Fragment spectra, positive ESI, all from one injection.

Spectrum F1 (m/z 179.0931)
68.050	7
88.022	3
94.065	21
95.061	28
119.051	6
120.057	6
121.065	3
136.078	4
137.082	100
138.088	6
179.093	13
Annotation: Ion C8H11N4O+, likely [M+H]+ of C8H10N4O; structure open. Confidence 0.88. tR 2.0 min.
Peaks: 68.050 C4H6N+ | 94.065 C6H8N+ (C2H3N3O lost) | 95.061 C5H7N2+ (C3H4N2O lost) | 137.082 C6H9N4+ (C2H2O lost) | 179.093 C8H11N4O+ precursor

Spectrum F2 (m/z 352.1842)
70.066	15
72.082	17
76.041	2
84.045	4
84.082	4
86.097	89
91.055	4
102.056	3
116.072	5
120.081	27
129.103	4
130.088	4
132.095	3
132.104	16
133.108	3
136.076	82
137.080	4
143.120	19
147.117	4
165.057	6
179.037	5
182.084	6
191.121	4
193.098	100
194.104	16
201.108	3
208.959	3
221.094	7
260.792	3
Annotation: [M+H]+ of C17H25N3O5; a weak lead is Gly-Tyr-Ile, CCC(C)C(NC(=O)C(Cc1ccc(O)cc1)NC(=O)CN)C(=O)O or something close to it. Confidence 0.52. tR 2.0 min.
Possible structures for C17H25N3O5 [M+H]+ (probability): 0.08 Gly-Tyr-Ile, CCC(C)C(NC(=O)C(Cc1ccc(O)cc1)NC(=O)CN)C(=O)O | 0.05 Gly-Tyr-Leu, CC(C)CC(NC(=O)C(Cc1ccc(O)cc1)NC(=O)CN)C(=O)O | 0.04 Gly-Leu-Tyr, CC(C)CC(NC(=O)CN)C(=O)NC(Cc1ccc(O)cc1)C(=O)O | 0.83 not listed
Peaks: 70.066 C4H8N+ | 72.082 C4H10N+ | 84.082 C5H10N+ | 86.097 C5H12N+ | 120.081 C8H10N+ | 129.103 C6H13N2O+ | 136.076 C8H10NO+ | 193.098 C10H13N2O2+

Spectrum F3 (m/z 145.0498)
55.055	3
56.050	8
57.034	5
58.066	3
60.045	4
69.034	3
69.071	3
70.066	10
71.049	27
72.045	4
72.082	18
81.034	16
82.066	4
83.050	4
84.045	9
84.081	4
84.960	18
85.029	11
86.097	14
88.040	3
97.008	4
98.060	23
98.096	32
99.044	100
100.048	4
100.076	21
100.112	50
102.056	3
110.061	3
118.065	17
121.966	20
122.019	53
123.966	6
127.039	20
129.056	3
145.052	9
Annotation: Mass differences fit H2O to 127.039, CH2O2 to 99.044, CH2O2 + H2O to 81.034, C2H2O3 to 71.049. By mass alone: 127.039 C6H7O3+, 85.029 C4H5O2+, 84.045 C4H6NO+, 81.034 C5H5O+, 71.049 C4H7O+. No confident formula. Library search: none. tR 2.0 min.

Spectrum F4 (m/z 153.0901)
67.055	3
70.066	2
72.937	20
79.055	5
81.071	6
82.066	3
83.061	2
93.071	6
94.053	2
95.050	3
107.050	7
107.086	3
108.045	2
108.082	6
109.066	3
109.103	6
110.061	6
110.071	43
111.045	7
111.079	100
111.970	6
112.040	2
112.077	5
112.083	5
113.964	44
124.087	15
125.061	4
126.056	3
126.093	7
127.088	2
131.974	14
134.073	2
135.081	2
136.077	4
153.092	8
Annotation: Tentative composition C9H13O2+. A better scan would help confirm this. tR 2.0 min.

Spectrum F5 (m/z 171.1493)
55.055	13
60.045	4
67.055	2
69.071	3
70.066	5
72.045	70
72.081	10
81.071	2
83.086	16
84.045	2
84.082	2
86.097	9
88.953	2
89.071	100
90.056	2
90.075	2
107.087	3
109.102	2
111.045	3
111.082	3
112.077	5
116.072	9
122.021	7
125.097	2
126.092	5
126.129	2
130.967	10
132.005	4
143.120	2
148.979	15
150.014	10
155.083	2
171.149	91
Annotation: [M+H]+ of C9H18N2O; best candidate, uncertain: 3-Cyclohexyl-1,1-dimethylurea, CN(C)C(=O)NC1CCCCC1. Confidence 0.61. tR 2.1 min.
Possible structures for C9H18N2O [M+H]+ (probability): 0.61 3-Cyclohexyl-1,1-dimethylurea, CN(C)C(=O)NC1CCCCC1 | 0.39 not listed
Peaks: 55.055 C4H7+ | 70.066 C4H8N+ | 72.045 C3H6NO+ (C6H13N lost) | 72.081 C4H10N+ (C5H9NO lost) | 83.086 C6H11+ (C3H8N2O lost) | 86.097 C5H12N+ (C4H7NO lost) | 89.071 C3H9N2O+ (C6H10 lost) | 126.092 C7H12NO+ (C2H7N lost) | 171.149 C9H19N2O+ precursor

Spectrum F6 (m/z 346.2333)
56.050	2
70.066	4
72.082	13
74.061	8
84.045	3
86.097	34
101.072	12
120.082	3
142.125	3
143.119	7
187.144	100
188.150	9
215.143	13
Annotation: [M+H]+ of C16H31N3O5; a weak lead is Thr-Leu-Ile, CCC(C)C(NC(=O)C(CC(C)C)NC(=O)C(N)C(C)O)C(=O)O or something close to it. Likely class: Polypeptides. Confidence 0.52. tR 2.1 min.
Possible structures for C16H31N3O5 [M+H]+ (probability): 0.13 Thr-Ile-Ile, CCC(C)C(NC(=O)C(NC(=O)C(N)C(C)O)C(C)CC)C(=O)O | 0.07 Thr-Ile-Leu, CCC(C)C(NC(=O)C(N)C(C)O)C(=O)NC(CC(C)C)C(=O)O | 0.05 Thr-Leu-Ile, CCC(C)C(NC(=O)C(CC(C)C)NC(=O)C(N)C(C)O)C(=O)O | 0.75 not listed
Peaks: 70.066 C4H8N+ | 72.082 C4H10N+ | 74.061 C3H8NO+ | 86.097 C5H12N+ | 143.119 C7H15N2O+ | 187.144 C9H19N2O2+ | 215.143 C15H19O+

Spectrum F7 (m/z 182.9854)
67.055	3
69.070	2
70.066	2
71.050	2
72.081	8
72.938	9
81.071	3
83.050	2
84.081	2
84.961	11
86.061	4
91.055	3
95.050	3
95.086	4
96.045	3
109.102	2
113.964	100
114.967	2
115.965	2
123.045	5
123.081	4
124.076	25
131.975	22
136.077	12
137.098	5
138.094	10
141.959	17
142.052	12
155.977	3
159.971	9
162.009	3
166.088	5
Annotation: Likely iron adduct ion: FeC5H7N2O2+. A better scan would help confirm this. Confidence 0.93. tR 2.1 min.

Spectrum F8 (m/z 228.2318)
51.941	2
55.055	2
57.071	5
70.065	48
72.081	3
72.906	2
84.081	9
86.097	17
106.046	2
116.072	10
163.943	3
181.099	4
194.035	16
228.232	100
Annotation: Tentative composition C14H30NO+. Confidence 0.65. tR 2.0 min.
Peaks: 57.071 C4H9+ | 70.065 C4H8N+ | 72.081 C4H10N+ | 84.081 C5H10N+ | 86.097 C5H12N+ | 228.232 C14H30NO+ precursor

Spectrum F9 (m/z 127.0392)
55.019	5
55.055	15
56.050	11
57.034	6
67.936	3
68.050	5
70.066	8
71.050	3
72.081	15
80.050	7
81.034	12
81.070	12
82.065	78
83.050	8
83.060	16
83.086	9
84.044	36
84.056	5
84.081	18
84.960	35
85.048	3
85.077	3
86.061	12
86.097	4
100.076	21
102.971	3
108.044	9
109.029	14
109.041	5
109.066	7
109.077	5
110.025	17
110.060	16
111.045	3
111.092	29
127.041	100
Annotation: Mass differences fit H2O to 109.029, CO2 to 83.050, CH2O2 to 81.034. By mass alone: 109.029 C6H5O2+, 81.034 C5H5O+, 57.034 C3H5O+, 55.055 C4H7+, 55.019 C3H3O+. No confident formula. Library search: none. tR 2.0 min.

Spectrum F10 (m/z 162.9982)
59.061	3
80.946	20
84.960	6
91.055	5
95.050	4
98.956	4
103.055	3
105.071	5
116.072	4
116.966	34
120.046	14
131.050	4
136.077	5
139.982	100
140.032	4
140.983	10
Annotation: Reads as inorganic or metal-containing ion. Confidence 0.80. tR 2.0 min.

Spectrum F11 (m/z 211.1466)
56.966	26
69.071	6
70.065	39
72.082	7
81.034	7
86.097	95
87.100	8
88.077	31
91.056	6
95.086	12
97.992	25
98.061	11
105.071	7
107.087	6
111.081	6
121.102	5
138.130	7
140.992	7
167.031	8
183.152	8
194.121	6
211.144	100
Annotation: By mass alone: 111.081 C7H11O+, 105.071 C8H9+, 98.061 C5H8NO+, 95.086 C7H11+, 81.034 C5H5O+, 72.082 C4H10N+, 69.071 C5H9+. No confident formula. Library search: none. tR 2.1 min.

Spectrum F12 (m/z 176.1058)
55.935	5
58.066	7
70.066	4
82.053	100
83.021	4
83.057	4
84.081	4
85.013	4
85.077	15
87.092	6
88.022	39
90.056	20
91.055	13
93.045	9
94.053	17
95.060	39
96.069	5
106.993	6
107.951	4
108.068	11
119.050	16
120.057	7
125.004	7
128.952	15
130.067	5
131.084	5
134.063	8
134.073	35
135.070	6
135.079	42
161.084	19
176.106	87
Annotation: Tentative composition C11H14NO+. The call may need more than this one scan. Much of the strong signal is not assigned to this ion. tR 2.0 min.

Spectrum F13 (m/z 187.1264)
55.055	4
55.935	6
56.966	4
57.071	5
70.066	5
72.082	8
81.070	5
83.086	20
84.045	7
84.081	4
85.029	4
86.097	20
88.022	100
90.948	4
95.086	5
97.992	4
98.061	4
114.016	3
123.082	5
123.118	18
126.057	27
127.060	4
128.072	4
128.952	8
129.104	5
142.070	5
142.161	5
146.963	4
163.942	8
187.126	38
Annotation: Tentative composition C9H19N2S+. The call may need more than this one scan. Confidence 0.80. tR 2.1 min.
Possible structures for C9H18N2S [M+H]+ (probability): 0.41 3-cyclohexyl-1,1-dimethylthiourea, CN(C)C(=S)NC1CCCCC1 | 0.59 not listed
Peaks: 57.071 C4H9+ | 70.066 C4H8N+ | 72.082 C4H10N+ | 81.070 C6H9+ | 83.086 C6H11+ | 86.097 C5H12N+ | 88.022 C3H6NS+ (C6H13N lost) | 95.086 C7H11+ (C2H8N2S lost) | 187.126 C9H19N2S+ precursor

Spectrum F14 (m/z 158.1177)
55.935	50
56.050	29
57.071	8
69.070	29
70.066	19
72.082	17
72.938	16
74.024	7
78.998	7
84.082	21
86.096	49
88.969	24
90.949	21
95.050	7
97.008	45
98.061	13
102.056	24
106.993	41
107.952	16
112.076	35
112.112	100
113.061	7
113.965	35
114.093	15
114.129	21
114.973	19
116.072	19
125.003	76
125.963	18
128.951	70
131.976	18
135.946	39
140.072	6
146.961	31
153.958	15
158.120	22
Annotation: The ion is C8H16NO2+. A better scan would help confirm this. Much of the strong signal is not assigned to this ion. tR 2.0 min.

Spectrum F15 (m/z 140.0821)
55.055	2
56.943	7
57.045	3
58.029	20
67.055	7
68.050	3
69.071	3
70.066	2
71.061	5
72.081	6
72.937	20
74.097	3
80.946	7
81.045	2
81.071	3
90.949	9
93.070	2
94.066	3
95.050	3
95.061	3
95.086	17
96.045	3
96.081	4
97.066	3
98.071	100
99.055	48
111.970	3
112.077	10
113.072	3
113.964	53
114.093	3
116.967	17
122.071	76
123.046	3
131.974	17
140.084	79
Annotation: Mass differences fit H2O to 122.071, C2H2O to 98.071. By mass alone: 99.055 C4H7N2O+, 98.071 C4H8N3+, 95.086 C7H11+, 72.081 C4H10N+, 71.061 C3H7N2+, 67.055 C5H7+, 58.029 C2H4NO+. No confident formula. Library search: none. tR 2.0 min.

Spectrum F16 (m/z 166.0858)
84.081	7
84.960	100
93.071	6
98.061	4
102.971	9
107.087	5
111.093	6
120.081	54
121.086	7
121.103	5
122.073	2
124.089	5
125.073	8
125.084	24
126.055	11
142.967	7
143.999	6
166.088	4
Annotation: The ion is C9H12NO2+. Much of the strong signal is not assigned to this ion. tR 2.1 min.

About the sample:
Species: Mus musculus
Instrument: Q-Exactive
Preparation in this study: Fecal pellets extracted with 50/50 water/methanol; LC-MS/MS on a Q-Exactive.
Medium: high-fat diet
Extract: 50/50 water/methanol
Dose: 8 weeks
Cage: 4
Time: collection 8
Latitude and longitude as deposited: 32.84 N, 117.26 W
Treatment: room air control
Setting: On counter
Material: feces
Genotype: LDLR knockout
Dataset: Mouse Fecal Metabolites
Keywords: Mouse, Fecal, Feces
Accession: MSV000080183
